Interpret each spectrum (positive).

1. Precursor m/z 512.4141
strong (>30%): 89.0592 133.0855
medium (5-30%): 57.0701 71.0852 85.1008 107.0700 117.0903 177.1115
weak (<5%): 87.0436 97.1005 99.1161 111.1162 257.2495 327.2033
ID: Tentatively Dodecylheptaglycol, CCCCCCCCCCCCOCCOCCOCCOCCOCCOCCOCCO or a related isomer (C26H54O8, [M+NH4]+). Class: Organooxygen compounds. (p = 0.69). RT = 10.7 min.
Ranked candidates for C26H54O8 [M+NH4]+: Dodecylheptaglycol, CCCCCCCCCCCCOCCOCCOCCOCCOCCOCCOCCO (69%); something else (31%)
Assigned peaks: m/z 57.0701 C4H9+; m/z 71.0852 C5H11+; m/z 85.1008 C6H13+; m/z 89.0592 C4H9O2+; m/z 97.1005 C7H13+; m/z 107.0700 C4H11O3+; m/z 117.0903 C6H13O2+; m/z 133.0855 C6H13O3+; m/z 177.1115 C8H17O4+

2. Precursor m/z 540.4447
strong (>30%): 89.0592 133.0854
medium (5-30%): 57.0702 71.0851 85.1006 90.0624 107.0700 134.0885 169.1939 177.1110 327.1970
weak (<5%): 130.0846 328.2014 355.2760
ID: Ion C28H62NO8+, likely [M+NH4]+ of C28H58O8; structure open. (p = 0.88). RT = 10.8 min.
Ranked candidates for C28H58O8 [M+NH4]+: CCCCCCCCCCCCCCOCCOCCOCCOCCOCCOCCOCCO (38%); CCCCCCCCCCCCC(C)OCCOCCOCCOCCOCCOCCOCCO (in silico) (8%); something else (54%)
Assigned peaks: m/z 57.0702 C4H9+; m/z 71.0851 C5H11+; m/z 85.1006 C6H13+; m/z 107.0700 C4H11O3+; m/z 169.1939 C12H25+

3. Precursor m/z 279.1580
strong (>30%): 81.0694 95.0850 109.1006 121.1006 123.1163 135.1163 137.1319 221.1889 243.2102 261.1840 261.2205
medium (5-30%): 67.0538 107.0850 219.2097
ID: Ion C16H23O4+, likely [M+H]+ of C16H22O4; structure open. (p = 0.74). RT = 9.8 min.
Assigned peaks: m/z 67.0538 C5H7+; m/z 81.0694 C6H9+; m/z 95.0850 C7H11+; m/z 107.0850 C8H11+; m/z 109.1006 C8H13+; m/z 121.1006 C9H13+; m/z 123.1163 C9H15+; m/z 135.1163 C10H15+; m/z 137.1319 C10H17+

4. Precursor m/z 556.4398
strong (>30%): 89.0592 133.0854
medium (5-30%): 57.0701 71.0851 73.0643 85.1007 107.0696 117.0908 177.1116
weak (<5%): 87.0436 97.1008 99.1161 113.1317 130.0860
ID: Tentatively Octaethylene glycol monododecyl ether, CCCCCCCCCCCCOCCOCCOCCOCCOCCOCCOCCOCCO or a related isomer (C28H58O9, [M+NH4]+). Class: Organooxygen compounds. (p = 0.57). RT = 10.8 min.
Ranked candidates for C28H58O9 [M+NH4]+: Octaethylene glycol monododecyl ether, CCCCCCCCCCCCOCCOCCOCCOCCOCCOCCOCCOCCO (57%); something else (43%)
Assigned peaks: m/z 57.0701 C4H9+; m/z 71.0851 C5H11+; m/z 73.0643 C4H9O+; m/z 85.1007 C6H13+; m/z 87.0436 C4H7O2+; m/z 89.0592 C4H9O2+; m/z 97.1008 C7H13+; m/z 107.0696 C4H11O3+; m/z 117.0908 C6H13O2+; m/z 133.0854 C6H13O3+; m/z 177.1116 C8H17O4+

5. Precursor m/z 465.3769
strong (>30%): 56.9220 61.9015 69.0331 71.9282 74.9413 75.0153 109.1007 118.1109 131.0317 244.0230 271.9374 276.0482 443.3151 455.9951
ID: Best ion formula, uncertain: C25H53O7+. A better scan would help confirm this. RT = 10.3 min

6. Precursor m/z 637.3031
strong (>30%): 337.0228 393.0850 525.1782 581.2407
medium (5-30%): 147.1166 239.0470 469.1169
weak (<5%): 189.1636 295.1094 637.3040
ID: Tentatively CC(C)(C)c1ccc(OP2(=O)OCC3(CO2)COP(=O)(Oc2ccc(C(C)(C)C)cc2C(C)(C)C)OC3)c(C(C)(C)C)c1 (C33H50O8P2, [M+H]+). (p = 0.65). RT = 10.5 min.
Ranked candidates for C33H50O8P2 [M+H]+: CC(C)(C)c1ccc(OP2(=O)OCC3(CO2)COP(=O)(Oc2ccc(C(C)(C)C)cc2C(C)(C)C)OC3)c(C(C)(C)C)c1 (65%); something else (35%)
Assigned peaks: m/z 147.1166 C11H15+; m/z 337.0228 C11H15O8P2+; m/z 393.0850 C15H23O8P2+; m/z 469.1169 C21H27O8P2+; m/z 525.1782 C25H35O8P2+; m/z 581.2407 C29H43O8P2+ loss of C4H8; m/z 637.3040 C33H51O8P2+ (precursor)

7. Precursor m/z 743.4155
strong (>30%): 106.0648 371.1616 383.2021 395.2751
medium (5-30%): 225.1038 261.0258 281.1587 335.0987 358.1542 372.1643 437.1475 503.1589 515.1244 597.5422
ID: [2M+Na]+ of C18H32O7, probably Tributyl citrate, CCCCOC(=O)CC(O)(CC(=O)OCCCC)C(=O)OCCCC. Another ion of the same compound would help confirm this. (p = 0.80). RT = 9.7 min.
Assigned peaks: m/z 281.1587 C12H25O7+; m/z 358.1542 C24H22O3+•; m/z 371.1616 C25H23O3+; m/z 383.2021 C18H32NaO7+; m/z 395.2751 C21H40NaO5+

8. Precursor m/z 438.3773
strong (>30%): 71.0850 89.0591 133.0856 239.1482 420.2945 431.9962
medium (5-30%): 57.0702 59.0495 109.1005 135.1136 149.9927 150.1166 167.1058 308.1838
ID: Best ion formula, uncertain: C23H52NO6+. (p = 0.57). RT = 10.4 min.
Assigned peaks: m/z 57.0702 C4H9+; m/z 59.0495 C3H7O+; m/z 71.0850 C5H11+; m/z 109.1005 C8H13+; m/z 167.1058 C10H15O2+; m/z 239.1482 C10H23O6+

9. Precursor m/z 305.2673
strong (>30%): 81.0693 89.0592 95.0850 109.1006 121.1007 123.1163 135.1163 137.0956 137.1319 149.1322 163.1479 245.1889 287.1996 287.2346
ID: Ion C17H37O4+, likely [M+H]+ of C17H36O4; structure open. A better scan would help confirm this. (p = 0.85). RT = 9.9 min.
Ranked candidates for C17H36O4 [M+H]+: 2-[2-(2-undecoxyethoxy)ethoxy]ethanol, CCCCCCCCCCCOCCOCCOCCO (16%); something else (84%)
Assigned peaks: m/z 81.0693 C6H9+; m/z 95.0850 C7H11+; m/z 109.1006 C8H13+; m/z 121.1007 C9H13+; m/z 123.1163 C9H15+; m/z 135.1163 C10H15+; m/z 137.0956 C9H13O+; m/z 137.1319 C10H17+; m/z 149.1322 C11H17+; m/z 163.1479 C12H19+

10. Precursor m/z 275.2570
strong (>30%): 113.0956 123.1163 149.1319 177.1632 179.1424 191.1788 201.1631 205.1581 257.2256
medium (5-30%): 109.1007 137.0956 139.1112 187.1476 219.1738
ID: The ion is C16H35O3+. A better scan would help confirm this. RT = 10.2 min

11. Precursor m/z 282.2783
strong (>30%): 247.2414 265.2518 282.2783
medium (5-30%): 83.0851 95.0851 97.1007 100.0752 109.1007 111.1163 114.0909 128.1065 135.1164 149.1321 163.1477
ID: Tentatively the lipid FA 18:1 amide (C18H35NO, [M+H]+). (p = 0.51). RT = 10.5 min.
Assigned peaks: m/z 83.0851 C6H11+; m/z 95.0851 C7H11+; m/z 97.1007 C7H13+; m/z 100.0752 C5H10NO+; m/z 109.1007 C8H13+; m/z 111.1163 C8H15+; m/z 114.0909 C6H12NO+; m/z 128.1065 C7H14NO+; m/z 135.1164 C10H15+; m/z 149.1321 C11H17+; m/z 247.2414 C18H31+ loss of H2O + NH3; m/z 265.2518 C18H33O+ loss of NH3; m/z 282.2783 C18H36NO+ (precursor)

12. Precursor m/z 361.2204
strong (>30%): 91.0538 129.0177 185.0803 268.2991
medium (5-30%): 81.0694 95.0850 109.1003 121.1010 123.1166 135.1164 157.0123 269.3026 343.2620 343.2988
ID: The ion is C18H33O7+. A better scan would help confirm this. (p = 0.96). RT = 9.7 min.
Assigned peaks: m/z 81.0694 C6H9+; m/z 91.0538 C7H7+; m/z 95.0850 C7H11+; m/z 109.1003 C8H13+; m/z 121.1010 C9H13+; m/z 123.1166 C9H15+; m/z 129.0177 C5H5O4+; m/z 135.1164 C10H15+; m/z 157.0123 C6H5O5+; m/z 185.0803 C9H13O4+

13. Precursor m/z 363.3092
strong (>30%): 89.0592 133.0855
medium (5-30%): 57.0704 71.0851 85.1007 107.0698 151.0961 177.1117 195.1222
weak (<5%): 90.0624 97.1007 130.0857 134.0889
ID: Tentatively 3,6,9,12-Tetraoxatetracosan-1-ol, CCCCCCCCCCCCOCCOCCOCCOCCO or a related isomer (C20H42O5, [M+H]+). (p = 0.65). RT = 10.0 min.
Ranked candidates for C20H42O5 [M+H]+: 3,6,9,12-Tetraoxatetracosan-1-ol, CCCCCCCCCCCCOCCOCCOCCOCCO (65%); something else (35%)
Assigned peaks: m/z 57.0704 C4H9+; m/z 71.0851 C5H11+; m/z 85.1007 C6H13+; m/z 107.0698 C4H11O3+; m/z 151.0961 C6H15O4+; m/z 195.1222 C8H19O5+

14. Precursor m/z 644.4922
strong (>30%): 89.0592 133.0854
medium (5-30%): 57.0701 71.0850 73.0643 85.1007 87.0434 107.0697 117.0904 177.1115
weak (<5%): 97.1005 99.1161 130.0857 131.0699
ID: Tentatively CCCCCCCCCCCCOCCOCCOCCOCCOCCOCCOCCOCCOCCOCCO or a related isomer (C32H66O11, [M+NH4]+). (p = 0.53). RT = 10.8 min.
Ranked candidates for C32H66O11 [M+NH4]+: CCCCCCCCCCCCOCCOCCOCCOCCOCCOCCOCCOCCOCCOCCO (53%); something else (47%)
Assigned peaks: m/z 57.0701 C4H9+; m/z 71.0850 C5H11+; m/z 73.0643 C4H9O+; m/z 85.1007 C6H13+; m/z 87.0434 C4H7O2+; m/z 89.0592 C4H9O2+; m/z 107.0697 C4H11O3+; m/z 117.0904 C6H13O2+; m/z 133.0854 C6H13O3+; m/z 177.1115 C8H17O4+

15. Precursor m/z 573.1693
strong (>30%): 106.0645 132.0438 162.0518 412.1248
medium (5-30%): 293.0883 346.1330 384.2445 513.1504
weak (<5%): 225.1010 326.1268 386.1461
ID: Tentatively O=C(Nc1ccc(Cc2ccc(NC(=O)Nc3ccccc3C(F)(F)F)cc2)cc1)Nc1ccccc1C(F)(F)F (C29H22F6N4O2, [M+H]+). Class: Benzene and substituted derivatives. (p = 0.56). RT = 9.7 min.
Ranked candidates for C29H22F6N4O2 [M+H]+: O=C(Nc1ccc(Cc2ccc(NC(=O)Nc3ccccc3C(F)(F)F)cc2)cc1)Nc1ccccc1C(F)(F)F (56%); O=C(Nc1ccc(Cc2ccc(NC(=O)Nc3cccc(C(F)(F)F)c3)cc2)cc1)Nc1cccc(C(F)(F)F)c1 (11%); something else (33%)
Assigned peaks: m/z 106.0645 C7H8N+; m/z 132.0438 C8H6NO+; m/z 162.0518 C7H7F3N+; m/z 225.1010 C14H13N2O+; m/z 412.1248 C22H17F3N3O2+

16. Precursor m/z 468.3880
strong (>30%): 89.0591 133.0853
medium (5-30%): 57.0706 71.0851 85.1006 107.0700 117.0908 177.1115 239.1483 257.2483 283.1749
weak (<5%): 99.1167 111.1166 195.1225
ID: Tentatively Hexaethylene glycol monododecyl ether, CCCCCCCCCCCCOCCOCCOCCOCCOCCOCCO or a related isomer (C24H50O7, [M+NH4]+). (p = 0.56). RT = 10.6 min.
Ranked candidates for C24H50O7 [M+NH4]+: Hexaethylene glycol monododecyl ether, CCCCCCCCCCCCOCCOCCOCCOCCOCCOCCO (56%); something else (44%)
Assigned peaks: m/z 57.0706 C4H9+; m/z 71.0851 C5H11+; m/z 85.1006 C6H13+; m/z 107.0700 C4H11O3+; m/z 111.1166 C8H15+; m/z 117.0908 C6H13O2+; m/z 195.1225 C8H19O5+; m/z 239.1483 C10H23O6+; m/z 283.1749 C12H27O7+

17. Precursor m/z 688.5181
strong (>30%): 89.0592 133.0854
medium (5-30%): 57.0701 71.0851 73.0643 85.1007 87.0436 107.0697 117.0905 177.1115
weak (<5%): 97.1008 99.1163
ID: Tentatively CCCCCCCCCCCCOCCOCCOCCOCCOCCOCCOCCOCCOCCOCCOCCO or a related isomer (C34H70O12, [M+NH4]+). (p = 0.56). RT = 10.8 min.
Ranked candidates for C34H70O12 [M+NH4]+: CCCCCCCCCCCCOCCOCCOCCOCCOCCOCCOCCOCCOCCOCCOCCO (56%); something else (44%)
Assigned peaks: m/z 57.0701 C4H9+; m/z 71.0851 C5H11+; m/z 73.0643 C4H9O+; m/z 85.1007 C6H13+; m/z 87.0436 C4H7O2+; m/z 89.0592 C4H9O2+; m/z 97.1008 C7H13+; m/z 107.0697 C4H11O3+; m/z 117.0905 C6H13O2+; m/z 133.0854 C6H13O3+; m/z 177.1115 C8H17O4+

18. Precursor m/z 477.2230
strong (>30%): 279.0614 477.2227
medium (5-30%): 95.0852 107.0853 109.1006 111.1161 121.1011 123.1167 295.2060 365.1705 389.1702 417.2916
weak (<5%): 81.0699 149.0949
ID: Ion C27H34NaO6+, likely [M+Na]+ of C27H34O6; structure open. A better scan would help confirm this. (p = 0.81). RT = 10.4 min.
Ranked candidates for C27H34O6 [M+Na]+: CC(C)C(=O)OCC(C)(C)C(OC(=O)c1ccccc1C(=O)OCc1ccccc1)C(C)C (40%); CCCC(=O)OCC(C)(C)C(OC(=O)c1ccccc1C(=O)OCc1ccccc1)C(C)C (5%); CC(C)C(=O)OC(C)(C)CC(C)(C)COC(=O)c1ccccc1C(=O)OCc1ccccc1 (4%); CCC(OC(=O)c1ccccc1C(=O)OCc1ccccc1)C(C)C(C)(C)OC(=O)C(C)C (3%); something else (48%)
Assigned peaks: m/z 81.0699 C6H9+; m/z 95.0852 C7H11+; m/z 107.0853 C8H11+; m/z 109.1006 C8H13+; m/z 111.1161 C8H15+; m/z 121.1011 C9H13+; m/z 123.1167 C9H15+; m/z 149.0949 C10H13O+; m/z 279.0614 C15H12NaO4+; m/z 365.1705 C21H26NaO4+; m/z 389.1702 C23H26NaO4+ loss of C4H8O2; m/z 477.2227 C27H34NaO6+ (precursor)

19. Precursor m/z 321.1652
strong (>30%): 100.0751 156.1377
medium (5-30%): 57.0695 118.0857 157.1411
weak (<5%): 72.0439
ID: Tentative formulas, best first: C13H25N2O7+, score 0.56. If right, neutral C13H24N2O7, [M+H]+. Assuming C13H25N2O7+: peaks explained: 156.1377 C9H18NO+, 118.0857 C5H12NO2+, 100.0751 C5H10NO+, 72.0439 C3H6NO+, 57.0695 C4H9+. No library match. RT = 9.8 min

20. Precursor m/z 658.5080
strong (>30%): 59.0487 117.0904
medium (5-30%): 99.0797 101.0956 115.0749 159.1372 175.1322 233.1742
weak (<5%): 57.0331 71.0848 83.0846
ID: Ion C33H72NO11+, likely [M+NH4]+ of C33H68O11; structure open. A better scan would help confirm this. (p = 0.88). RT = 9.9 min.
Ranked candidates for C33H68O11 [M+NH4]+: CCCOC(C)COC(C)COC(C)COC(C)COC(C)COC(C)COC(C)COC(C)COC(C)COC(C)CO (22%); CC(O)COC(C)COC(C)COC(C)COC(C)COC(C)COC(C)COC(C)COC(C)COC(C)COC(C)C (in silico) (10%); something else (68%)
Assigned peaks: m/z 59.0487 C3H7O+; m/z 83.0846 C6H11+; m/z 99.0797 C6H11O+; m/z 101.0956 C6H13O+; m/z 115.0749 C6H11O2+; m/z 117.0904 C6H13O2+; m/z 159.1372 C9H19O2+; m/z 175.1322 C9H19O3+; m/z 233.1742 C12H25O4+

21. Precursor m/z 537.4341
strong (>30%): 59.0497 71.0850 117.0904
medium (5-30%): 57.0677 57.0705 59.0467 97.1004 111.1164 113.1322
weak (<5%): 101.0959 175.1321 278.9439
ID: Best ion formula, uncertain: C29H61O8+. Class: Organooxygen compounds. (p = 0.84). RT = 10.8 min.
Assigned peaks: m/z 57.0705 C4H9+; m/z 59.0497 C3H7O+; m/z 71.0850 C5H11+; m/z 97.1004 C7H13+; m/z 101.0959 C6H13O+; m/z 111.1164 C8H15+; m/z 113.1322 C8H17+; m/z 117.0904 C6H13O2+; m/z 175.1321 C9H19O3+

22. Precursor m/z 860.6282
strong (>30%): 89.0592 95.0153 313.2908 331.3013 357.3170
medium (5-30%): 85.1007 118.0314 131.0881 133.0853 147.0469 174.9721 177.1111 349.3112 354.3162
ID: Best ion formula, uncertain: C43H90NO15+. The call may need more than this one scan. RT = 10.7 min

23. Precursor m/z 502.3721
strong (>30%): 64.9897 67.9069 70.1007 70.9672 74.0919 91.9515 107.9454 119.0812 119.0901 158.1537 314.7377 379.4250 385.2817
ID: The ion is C27H52NO7+. A better scan would help confirm this. RT = 9.9 min

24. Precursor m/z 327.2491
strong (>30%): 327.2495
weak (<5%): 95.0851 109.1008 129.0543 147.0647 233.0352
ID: The ion is C17H36NaO4+. Another ion of the same compound would help confirm this. RT = 9.8 min

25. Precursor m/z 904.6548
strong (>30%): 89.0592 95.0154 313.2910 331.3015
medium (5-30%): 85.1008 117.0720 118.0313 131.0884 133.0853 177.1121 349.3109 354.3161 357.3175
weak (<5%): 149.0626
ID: By mass alone: 133.0853 C6H13O3+, 89.0592 C4H9O2+, 85.1008 C6H13+. Possible markers: 133.0853 (polyethylene glycol unit), 89.0592 (polyethylene glycol unit). Formula: undetermined. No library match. RT = 10.7 min

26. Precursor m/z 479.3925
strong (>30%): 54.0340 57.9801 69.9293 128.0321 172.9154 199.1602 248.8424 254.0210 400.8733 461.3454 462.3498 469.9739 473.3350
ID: The ion is C26H55O7+. A better scan would help confirm this. RT = 10.6 min

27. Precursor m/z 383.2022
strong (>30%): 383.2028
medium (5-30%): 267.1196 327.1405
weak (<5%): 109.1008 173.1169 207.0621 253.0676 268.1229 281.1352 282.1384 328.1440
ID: [M+Na]+ of C18H32O7, probably Tributyl citrate, CCCCOC(=O)CC(O)(CC(=O)OCCCC)C(=O)OCCCC. (p = 0.86). RT = 9.7 min.
Ranked candidates for C18H32O7 [M+Na]+: Tributyl citrate, CCCCOC(=O)CC(O)(CC(=O)OCCCC)C(=O)OCCCC (86%); tris(2-methylpropyl) 2-hydroxypropane-1,2,3-tricarboxylate, CC(C)COC(=O)CC(O)(CC(=O)OCC(C)C)C(=O)OCC(C)C (6%); something else (8%)
Assigned peaks: m/z 109.1008 C8H13+; m/z 173.1169 C9H17O3+; m/z 207.0621 C9H12NaO4+; m/z 253.0676 C10H14NaO6+; m/z 267.1196 C12H20NaO5+; m/z 281.1352 C13H22NaO5+; m/z 327.1405 C14H24NaO7+ loss of C4H8; m/z 383.2028 C18H32NaO7+ (precursor)

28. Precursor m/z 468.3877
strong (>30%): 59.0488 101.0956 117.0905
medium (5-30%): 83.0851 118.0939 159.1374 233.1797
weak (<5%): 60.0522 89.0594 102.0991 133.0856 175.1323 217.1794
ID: Ion C24H54NO7+, likely [M+NH4]+ of C24H50O7; structure open. Class: Organooxygen compounds. (p = 0.89). RT = 10.2 min.
Assigned peaks: m/z 59.0488 C3H7O+; m/z 83.0851 C6H11+; m/z 101.0956 C6H13O+; m/z 117.0905 C6H13O2+; m/z 159.1374 C9H19O2+; m/z 175.1323 C9H19O3+

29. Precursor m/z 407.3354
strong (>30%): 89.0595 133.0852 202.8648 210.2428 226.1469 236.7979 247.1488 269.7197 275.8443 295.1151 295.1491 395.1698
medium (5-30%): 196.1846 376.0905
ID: Tentatively Laureth-5, CCCCCCCCCCCCOCCOCCOCCOCCOCCO or a related isomer (C22H46O6, [M+H]+). RT = 10.4 min

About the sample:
Source given for the study: environmental samples
Mass spectrometer: LTQ Orbitrap Elite
Study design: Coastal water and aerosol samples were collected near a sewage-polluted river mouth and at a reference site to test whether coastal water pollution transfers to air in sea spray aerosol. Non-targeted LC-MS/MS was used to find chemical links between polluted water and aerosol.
Material: sea spray aerosol on filter
Project: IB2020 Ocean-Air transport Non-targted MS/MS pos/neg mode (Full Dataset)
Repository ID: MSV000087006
